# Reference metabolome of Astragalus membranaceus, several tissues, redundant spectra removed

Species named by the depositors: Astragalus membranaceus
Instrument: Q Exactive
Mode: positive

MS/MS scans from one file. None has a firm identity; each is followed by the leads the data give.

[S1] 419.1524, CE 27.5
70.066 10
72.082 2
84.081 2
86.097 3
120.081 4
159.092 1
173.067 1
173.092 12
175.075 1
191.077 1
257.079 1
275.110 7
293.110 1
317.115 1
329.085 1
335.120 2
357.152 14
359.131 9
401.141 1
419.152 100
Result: Neutral losses: C2H4O2 to 359.131. Fragments with one fitting formula: 173.092 C7H13N2O3+, 159.092 C10H11N2+, 120.081 C8H10N+, 86.097 C5H12N+, 84.081 C5H10N+. Often a marker: 120.081 (phenylalanine immonium), 86.097 (leucine or isoleucine immonium); isomers are possible.

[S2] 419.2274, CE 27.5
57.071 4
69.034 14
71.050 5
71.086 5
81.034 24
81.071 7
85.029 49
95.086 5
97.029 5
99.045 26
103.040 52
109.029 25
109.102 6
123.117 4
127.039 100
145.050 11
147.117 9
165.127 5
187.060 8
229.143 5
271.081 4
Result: Best ion formula, uncertain: C20H35O9+. (p = 0.60).
Chance of each structure for C20H36O10 [M+H-H2O]+: CCCCCC(CC)OC1OC(COC(=O)CC(C)(O)CC(=O)O)C(O)C(O)C1O 24%; other 76%
Peak formulas, by exact mass: 57.071 = C4H9+; 69.034 = C4H5O+; 71.050 = C4H7O+; 71.086 = C5H11+; 81.034 = C5H5O+; 81.071 = C6H9+; 85.029 = C4H5O2+; 95.086 = C7H11+; 97.029 = C5H5O2+; 99.045 = C5H7O2+; 103.040 = C4H7O3+; 109.029 = C6H5O2+; 109.102 = C8H13+; 123.117 = C9H15+; 127.039 = C6H7O3+; 145.050 = C6H9O4+; 147.117 = C11H15+; 165.127 = C11H17O+; 187.060 = C8H11O5+; 229.143 = C12H21O4+

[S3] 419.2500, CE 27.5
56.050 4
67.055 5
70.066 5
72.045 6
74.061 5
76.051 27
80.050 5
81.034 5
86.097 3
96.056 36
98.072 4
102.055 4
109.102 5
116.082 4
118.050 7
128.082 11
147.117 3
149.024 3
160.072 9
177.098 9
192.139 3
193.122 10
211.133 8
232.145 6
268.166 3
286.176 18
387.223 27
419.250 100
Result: Fragments with one fitting formula: 147.117 C11H15+, 128.082 C5H10N3O+, 118.050 C4H8NO3+, 116.082 C4H10N3O+, 109.102 C8H13+, 102.055 C4H8NO2+, 98.072 C4H8N3+, 96.056 C4H6N3+, 86.097 C5H12N+, 80.050 C5H6N+.

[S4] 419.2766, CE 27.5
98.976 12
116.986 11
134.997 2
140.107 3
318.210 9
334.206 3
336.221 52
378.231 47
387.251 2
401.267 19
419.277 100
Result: Neutral losses: H2O to 401.267. Fragments with one fitting formula: 140.107 C8H14NO+.

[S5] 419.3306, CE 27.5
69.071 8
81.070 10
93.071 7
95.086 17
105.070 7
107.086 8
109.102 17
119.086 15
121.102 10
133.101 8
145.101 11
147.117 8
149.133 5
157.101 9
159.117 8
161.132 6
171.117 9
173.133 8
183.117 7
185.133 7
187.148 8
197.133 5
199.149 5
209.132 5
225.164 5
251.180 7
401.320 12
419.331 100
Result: Best ion formula, uncertain: C30H43O+. (p = 0.76).
Peak formulas, by exact mass: 69.071 = C5H9+; 81.070 = C6H9+; 93.071 = C7H9+; 95.086 = C7H11+; 105.070 = C8H9+; 107.086 = C8H11+; 109.102 = C8H13+; 119.086 = C9H11+; 121.102 = C9H13+; 133.101 = C10H13+; 145.101 = C11H13+; 147.117 = C11H15+; 149.133 = C11H17+; 157.101 = C12H13+; 159.117 = C12H15+; 161.132 = C12H17+; 171.117 = C13H15+; 173.133 = C13H17+; 183.117 = C14H15+; 185.133 = C14H17+; 187.148 = C14H19+; 197.133 = C15H17+; 199.149 = C15H19+; 209.132 = C16H17+; 225.164 = C17H21+; 251.180 = C19H23+; 401.320 = C30H41+; 419.331 = C30H43O+ (precursor)

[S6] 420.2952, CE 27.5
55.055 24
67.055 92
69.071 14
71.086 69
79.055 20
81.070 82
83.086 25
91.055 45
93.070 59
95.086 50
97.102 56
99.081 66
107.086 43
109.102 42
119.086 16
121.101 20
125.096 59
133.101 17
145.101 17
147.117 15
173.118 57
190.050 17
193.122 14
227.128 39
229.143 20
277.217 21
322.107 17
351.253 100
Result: Best ion formula, uncertain: C21H42NO7+. (p = 0.68).
Peak formulas, by exact mass: 55.055 = C4H7+; 67.055 = C5H7+; 69.071 = C5H9+; 71.086 = C5H11+; 79.055 = C6H7+; 81.070 = C6H9+; 83.086 = C6H11+; 91.055 = C7H7+; 93.070 = C7H9+; 95.086 = C7H11+; 97.102 = C7H13+; 99.081 = C6H11O+; 107.086 = C8H11+; 109.102 = C8H13+; 119.086 = C9H11+; 121.101 = C9H13+; 125.096 = C8H13O+; 133.101 = C10H13+; 145.101 = C11H13+; 147.117 = C11H15+; 173.118 = C9H17O3+; 193.122 = C12H17O2+; 227.128 = C12H19O4+; 277.217 = C18H29O2+

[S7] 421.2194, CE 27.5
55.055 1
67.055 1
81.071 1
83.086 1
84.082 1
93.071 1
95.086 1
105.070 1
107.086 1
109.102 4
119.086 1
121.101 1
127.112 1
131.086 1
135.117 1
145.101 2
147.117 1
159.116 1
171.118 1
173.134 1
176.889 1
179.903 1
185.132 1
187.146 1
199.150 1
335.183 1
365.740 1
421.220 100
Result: Fragments with one fitting formula: 147.117 C11H15+, 145.101 C11H13+, 135.117 C10H15+, 131.086 C10H11+, 127.112 C8H15O+, 121.101 C9H13+, 119.086 C9H11+, 109.102 C8H13+, 107.086 C8H11+, 105.070 C8H9+, 95.086 C7H11+, 93.071 C7H9+, 83.086 C6H11+, 81.071 C6H9+.

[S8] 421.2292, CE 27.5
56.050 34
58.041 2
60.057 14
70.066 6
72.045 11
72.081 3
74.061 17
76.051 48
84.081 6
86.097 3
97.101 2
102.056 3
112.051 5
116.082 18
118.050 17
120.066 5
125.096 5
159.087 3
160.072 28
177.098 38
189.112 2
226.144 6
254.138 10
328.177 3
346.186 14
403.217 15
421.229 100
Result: Best ion formula, uncertain: C17H33N4O8+. (p = 0.53).
Peak formulas, by exact mass: 56.050 = C3H6N+; 70.066 = C4H8N+; 72.045 = C3H6NO+; 72.081 = C4H10N+; 74.061 = C3H8NO+; 84.081 = C5H10N+; 86.097 = C5H12N+; 97.101 = C7H13+; 102.056 = C4H8NO2+; 112.051 = C4H6N3O+; 116.082 = C4H10N3O+; 118.050 = C4H8NO3+; 120.066 = C4H10NO3+; 125.096 = C8H13O+; 159.087 = C5H11N4O2+; 160.072 = C5H10N3O3+; 177.098 = C5H13N4O3+; 189.112 = C9H17O4+; 226.144 = C12H20NO3+; 328.177 = C16H26NO6+; 346.186 = C16H28NO7+; 421.229 = C17H33N4O8+ (precursor)

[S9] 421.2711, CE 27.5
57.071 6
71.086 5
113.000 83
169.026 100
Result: Candidate ion formulas, none certain: C21H42O6P+ (81% of fragment height); C26H38NaO3+ (81% of fragment height). The first would be C21H41O6P as [M+H]+. If C21H42O6P+: assigned ions: 169.026 C4H10O5P+, 113.000 CH6O4P+, 71.086 C5H11+, 57.071 C4H9+.

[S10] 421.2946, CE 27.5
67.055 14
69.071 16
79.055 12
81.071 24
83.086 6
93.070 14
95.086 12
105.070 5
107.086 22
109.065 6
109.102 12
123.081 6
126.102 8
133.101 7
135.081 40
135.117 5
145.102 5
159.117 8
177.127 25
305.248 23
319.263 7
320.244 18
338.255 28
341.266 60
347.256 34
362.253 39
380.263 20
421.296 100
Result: Composition C25H41O5+; not identified further. (p = 0.94).
Peak formulas, by exact mass: 67.055 = C5H7+; 69.071 = C5H9+; 79.055 = C6H7+; 81.071 = C6H9+; 83.086 = C6H11+; 93.070 = C7H9+; 95.086 = C7H11+; 105.070 = C8H9+; 107.086 = C8H11+; 109.065 = C7H9O+; 109.102 = C8H13+; 123.081 = C8H11O+; 133.101 = C10H13+; 135.081 = C9H11O+; 135.117 = C10H15+; 145.102 = C11H13+; 159.117 = C12H15+; 177.127 = C12H17O+; 305.248 = C20H33O2+; 319.263 = C21H35O2+; 421.296 = C25H41O5+ (precursor)

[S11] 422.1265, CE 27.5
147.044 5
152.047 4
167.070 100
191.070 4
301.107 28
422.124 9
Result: Candidate ion formulas, none certain: C20H24NO7S+ (93% of fragment height). If C20H24NO7S+: fragment formulas: 301.107 C17H17O5+, 191.070 C11H11O3+, 167.070 C9H11O3+, 147.044 C9H7O2+.

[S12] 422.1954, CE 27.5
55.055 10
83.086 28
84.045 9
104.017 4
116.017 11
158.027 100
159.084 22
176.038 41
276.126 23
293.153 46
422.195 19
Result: Ion C17H32N3O7S+, likely [M+H]+ of C17H31N3O7S; structure open. (p = 0.73).
Peak formulas, by exact mass: 55.055 = C4H7+; 83.086 = C6H11+; 84.045 = C4H6NO+; 104.017 = C3H6NOS+; 116.017 = C4H6NOS+; 158.027 = C6H8NO2S+; 159.084 = C8H15OS+; 176.038 = C6H10NO3S+; 276.126 = C12H22NO4S+; 293.153 = C12H25N2O4S+; 422.195 = C17H32N3O7S+ (precursor)

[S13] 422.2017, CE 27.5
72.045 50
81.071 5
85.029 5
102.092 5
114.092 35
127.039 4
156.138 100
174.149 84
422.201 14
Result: Fragments with one fitting formula: 174.149 C9H20NO2+, 156.138 C9H18NO+, 114.092 C6H12NO+.

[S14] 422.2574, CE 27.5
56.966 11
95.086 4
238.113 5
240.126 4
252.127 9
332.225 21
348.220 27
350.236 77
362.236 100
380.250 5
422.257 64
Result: Candidate ion formulas, none certain: C20H40NO6S+ (76% of fragment height). Neutral losses: C2H4O2 to 362.236.

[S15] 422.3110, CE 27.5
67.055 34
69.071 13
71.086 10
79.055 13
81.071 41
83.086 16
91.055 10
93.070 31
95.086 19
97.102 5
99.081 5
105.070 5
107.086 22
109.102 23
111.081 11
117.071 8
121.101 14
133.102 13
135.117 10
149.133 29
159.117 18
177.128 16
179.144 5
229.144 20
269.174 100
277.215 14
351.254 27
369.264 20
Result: Composition C21H44NO7+; not identified further. (p = 0.97).
Peak formulas, by exact mass: 67.055 = C5H7+; 69.071 = C5H9+; 71.086 = C5H11+; 79.055 = C6H7+; 81.071 = C6H9+; 83.086 = C6H11+; 91.055 = C7H7+; 93.070 = C7H9+; 95.086 = C7H11+; 97.102 = C7H13+; 99.081 = C6H11O+; 105.070 = C8H9+; 107.086 = C8H11+; 109.102 = C8H13+; 111.081 = C7H11O+; 117.071 = C9H9+; 121.101 = C9H13+; 133.102 = C10H13+; 135.117 = C10H15+; 149.133 = C11H17+; 159.117 = C12H15+; 177.128 = C12H17O+; 179.144 = C12H19O+; 229.144 = C12H21O4+; 351.254 = C21H35O4+; 369.264 = C21H37O5+

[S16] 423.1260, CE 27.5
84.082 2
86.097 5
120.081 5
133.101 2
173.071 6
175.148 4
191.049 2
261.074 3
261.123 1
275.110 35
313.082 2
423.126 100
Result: Fragments with one fitting formula: 120.081 C8H10N+, 86.097 C5H12N+.

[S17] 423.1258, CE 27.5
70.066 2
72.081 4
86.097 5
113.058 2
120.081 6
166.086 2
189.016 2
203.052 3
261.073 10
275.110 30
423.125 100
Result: Neutral losses: C6H10O5 to 261.073. Fragments with one fitting formula: 120.081 C8H10N+, 72.081 C4H10N+, 70.066 C4H8N+. Often a marker: 120.081 (phenylalanine immonium); isomers are possible.

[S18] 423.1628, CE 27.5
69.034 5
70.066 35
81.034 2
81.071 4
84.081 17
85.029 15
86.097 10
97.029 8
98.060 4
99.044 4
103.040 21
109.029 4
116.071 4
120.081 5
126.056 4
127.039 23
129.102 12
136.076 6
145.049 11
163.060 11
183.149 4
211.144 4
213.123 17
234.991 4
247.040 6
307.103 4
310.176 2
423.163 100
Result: Fragments with one fitting formula: 136.076 C8H10NO+, 129.102 C6H13N2O+, 127.039 C6H7O3+, 126.056 C6H8NO2+, 120.081 C8H10N+, 116.071 C5H10NO2+, 109.029 C6H5O2+, 103.040 C4H7O3+, 99.044 C5H7O2+, 98.060 C5H8NO+, 97.029 C5H5O2+, 86.097 C5H12N+, 85.029 C4H5O2+, 84.081 C5H10N+. Often a marker: 136.076 (tyrosine immonium), 86.097 (leucine or isoleucine immonium), 84.081 (lysine or pipecolate immonium); isomers are possible.

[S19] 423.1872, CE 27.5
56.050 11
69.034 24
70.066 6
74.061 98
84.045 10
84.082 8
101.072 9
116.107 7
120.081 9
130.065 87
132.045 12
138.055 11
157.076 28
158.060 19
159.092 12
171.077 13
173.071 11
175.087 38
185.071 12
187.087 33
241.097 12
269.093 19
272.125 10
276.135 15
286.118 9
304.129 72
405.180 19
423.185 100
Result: Fragments with one fitting formula: 171.077 C7H11N2O3+, 159.092 C10H11N2+, 157.076 C10H9N2+, 138.055 C7H8NO2+, 130.065 C9H8N+, 120.081 C8H10N+, 116.107 C6H14NO+, 101.072 C4H9N2O+, 84.045 C4H6NO+. Often a marker: 130.065 (indole methylene); isomers are possible.
